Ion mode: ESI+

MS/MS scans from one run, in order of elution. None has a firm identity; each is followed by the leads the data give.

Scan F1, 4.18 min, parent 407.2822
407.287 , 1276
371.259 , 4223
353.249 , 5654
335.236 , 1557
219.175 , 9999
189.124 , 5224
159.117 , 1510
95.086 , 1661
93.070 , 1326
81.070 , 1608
Small ions: 159.117 C12H15+, 95.086 C7H11+, 93.070 C7H9+, 81.070 C6H9+. Formula: undetermined. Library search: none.

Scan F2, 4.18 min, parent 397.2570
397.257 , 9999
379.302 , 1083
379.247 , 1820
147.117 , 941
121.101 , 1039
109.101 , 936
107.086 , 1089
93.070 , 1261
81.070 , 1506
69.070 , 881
Best ion formula, uncertain: C20H38NaO6+. This ion alone may not settle the call.
Fragment ions: 397.257: C20H38NaO6+ (precursor); 379.247: C20H36NaO5+ (loss of H2O); 147.117: C11H15+; 121.101: C9H13+; 109.101: C8H13+; 107.086: C8H11+; 93.070: C7H9+; 81.070: C6H9+; 69.070: C5H9+

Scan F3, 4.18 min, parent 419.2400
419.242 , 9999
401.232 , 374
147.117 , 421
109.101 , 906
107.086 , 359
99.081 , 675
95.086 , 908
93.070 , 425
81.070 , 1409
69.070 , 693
Small ions: 147.117 C11H15+, 109.101 C8H13+, 107.086 C8H11+, 99.081 C6H11O+, 95.086 C7H11+, 93.070 C7H9+, 81.070 C6H9+, 69.070 C5H9+. Ranked ion formulas (unconfirmed): C19H35N2O8+ (83% of fragment height). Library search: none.

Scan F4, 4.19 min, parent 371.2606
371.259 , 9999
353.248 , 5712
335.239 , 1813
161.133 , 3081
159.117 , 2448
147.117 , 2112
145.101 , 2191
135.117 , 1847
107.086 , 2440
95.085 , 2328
Losses from the precursor: 2 H2O to 335.239. Small ions: 161.133 C12H17+, 159.117 C12H15+, 147.117 C11H15+, 145.101 C11H13+, 135.117 C10H15+, 107.086 C8H11+, 95.085 C7H11+. Formula: undetermined. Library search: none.

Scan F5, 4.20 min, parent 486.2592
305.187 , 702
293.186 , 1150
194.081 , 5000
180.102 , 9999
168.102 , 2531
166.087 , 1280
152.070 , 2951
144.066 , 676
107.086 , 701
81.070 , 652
Ion C26H36N3O6+, likely [M+H]+ of C26H35N3O6; structure open.
Ranked candidates for C26H35N3O6 [M+H]+: CCC1C(=O)NC(Cc2[nH]c(Cc3[nH]c(C=O)c(C)c3CCC(=O)O)c(CCC(=O)O)c2C)C1C (in silico) 0.12; other 0.88
Fragment ions: 305.187: C17H25N2O3+ (loss of C9H11NO3); 293.186: C16H25N2O3+ (loss of C10H11NO3); 194.081: C10H12NO3+; 180.102: C10H14NO2+; 168.102: C9H14NO2+; 166.087: C9H12NO2+; 152.070: C8H10NO2+; 144.066: C6H10NO3+; 107.086: C8H11+; 81.070: C6H9+

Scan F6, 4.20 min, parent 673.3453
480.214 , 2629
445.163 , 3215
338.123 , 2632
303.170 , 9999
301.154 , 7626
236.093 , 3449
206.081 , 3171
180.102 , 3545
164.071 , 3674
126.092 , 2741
Small ions: 126.092 C7H12NO+. Formula: undetermined. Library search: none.

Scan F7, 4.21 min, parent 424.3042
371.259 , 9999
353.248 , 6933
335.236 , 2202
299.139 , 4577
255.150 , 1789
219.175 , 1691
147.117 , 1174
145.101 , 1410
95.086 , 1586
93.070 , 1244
[M+NH4]+ of C24H38O5; probably 3-Dehydrocholic acid, CC(CCC(=O)O)C1CCC2C3C(O)CC4CC(=O)CCC4(C)C3CC(O)C12C or a near isomer. Likely class: Steroids and steroid derivatives.
Ranked candidates for C24H38O5 [M+NH4]+: 3-Dehydrocholic acid, CC(CCC(=O)O)C1CCC2C3C(O)CC4CC(=O)CCC4(C)C3CC(O)C12C 0.40; 6alpha,7alpha-Dihydroxy-3-oxo-5beta-cholan-24-oic Acid, CC(CCC(=O)O)C1CCC2C3C(O)C(O)C4CC(=O)CCC4(C)C3CCC12C 0.06; 6beta,12alpha-Dihydroxy-3-oxo-5beta-cholan-24-oic Acid, CC(CCC(=O)O)C1CCC2C3CC(O)C4CC(=O)CCC4(C)C3CC(O)C12C 0.05; CC(CCC(=O)O)C1CCC2C3CCC4CC(O)CC(=O)C4(C)C3CC(O)C12C 0.05; other 0.44
Fragment ions: 371.259: C24H35O3+ (loss of 2 H2O + NH3); 353.248: C24H33O2+ (loss of H9NO3); 335.236: C24H31O+ (loss of H11NO4); 219.175: C15H23O+; 147.117: C11H15+; 145.101: C11H13+; 95.086: C7H11+; 93.070: C7H9+

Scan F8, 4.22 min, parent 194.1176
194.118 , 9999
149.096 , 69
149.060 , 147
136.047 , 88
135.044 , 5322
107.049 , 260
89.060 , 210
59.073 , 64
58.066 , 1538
[M]+ of C11H16NO2; best candidate, uncertain: (4-carboxyphenyl)methyl-trimethylazanium, C[N+](C)(C)Cc1ccc(C(=O)O)cc1.
Ranked candidates for C11H16NO2 [M]+: (4-carboxyphenyl)methyl-trimethylazanium, C[N+](C)(C)Cc1ccc(C(=O)O)cc1 0.58; (3-carboxyphenyl)methyl-trimethylazanium, C[N+](C)(C)Cc1cccc(C(=O)O)c1 0.06; other 0.36
Fragment ions: 194.118: C11H16NO2+ (precursor); 135.044: C8H7O2+ (loss of C3H9N); 107.049: C7H7O+ (loss of C4H9NO); 58.066: C3H8N+ (loss of C8H8O2)

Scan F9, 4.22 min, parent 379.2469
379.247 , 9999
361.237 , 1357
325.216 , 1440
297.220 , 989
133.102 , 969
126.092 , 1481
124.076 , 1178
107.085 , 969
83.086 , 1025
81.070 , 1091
Losses from the precursor: H2O to 361.237, 3 H2O to 325.216. Small ions: 133.102 C10H13+, 126.092 C7H12NO+, 124.076 C7H10NO+, 107.085 C8H11+, 83.086 C6H11+, 81.070 C6H9+. Ranked ion formulas (unconfirmed): C21H32N4NaO+ (95% of fragment height). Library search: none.

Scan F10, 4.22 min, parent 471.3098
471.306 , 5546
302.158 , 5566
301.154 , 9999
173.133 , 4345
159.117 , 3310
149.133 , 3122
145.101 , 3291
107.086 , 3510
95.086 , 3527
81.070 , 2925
Small ions: 173.133 C13H17+, 159.117 C12H15+, 149.133 C11H17+, 145.101 C11H13+, 107.086 C8H11+, 95.086 C7H11+, 81.070 C6H9+. Formula: undetermined. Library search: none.

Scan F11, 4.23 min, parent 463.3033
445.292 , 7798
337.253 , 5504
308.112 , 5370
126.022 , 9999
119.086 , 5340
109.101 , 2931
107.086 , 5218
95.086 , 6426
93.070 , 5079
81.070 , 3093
Losses from the precursor: H2O to 445.292. Small ions: 119.086 C9H11+, 109.101 C8H13+, 107.086 C8H11+, 95.086 C7H11+, 93.070 C7H9+, 81.070 C6H9+. Formula: undetermined. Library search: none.

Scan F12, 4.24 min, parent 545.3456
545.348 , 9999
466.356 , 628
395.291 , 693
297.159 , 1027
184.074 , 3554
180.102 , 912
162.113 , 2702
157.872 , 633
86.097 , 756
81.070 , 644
Small ions: 162.113 C7H16NO3+, 86.097 C5H12N+, 81.070 C6H9+. Formula: undetermined. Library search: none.

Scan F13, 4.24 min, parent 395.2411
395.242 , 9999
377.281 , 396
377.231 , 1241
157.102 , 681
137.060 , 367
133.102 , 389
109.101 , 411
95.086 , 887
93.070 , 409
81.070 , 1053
Best ion formula, uncertain: C20H36NaO6+.
Fragment ions: 395.242: C20H36NaO6+ (precursor); 377.231: C20H34NaO5+ (loss of H2O); 157.102: C12H13+; 137.060: C8H9O2+; 133.102: C10H13+; 109.101: C8H13+; 95.086: C7H11+; 93.070: C7H9+; 81.070: C6H9+

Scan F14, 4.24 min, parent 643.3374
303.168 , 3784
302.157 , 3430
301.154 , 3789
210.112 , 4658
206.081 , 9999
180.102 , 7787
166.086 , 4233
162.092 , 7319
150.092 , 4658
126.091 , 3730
Small ions: 150.092 C9H12NO+. Formula: undetermined. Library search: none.

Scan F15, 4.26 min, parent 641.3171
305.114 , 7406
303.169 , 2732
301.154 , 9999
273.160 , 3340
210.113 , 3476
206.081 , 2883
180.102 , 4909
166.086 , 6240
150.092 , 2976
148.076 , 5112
Small ions: 150.092 C9H12NO+. Formula: undetermined. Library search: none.
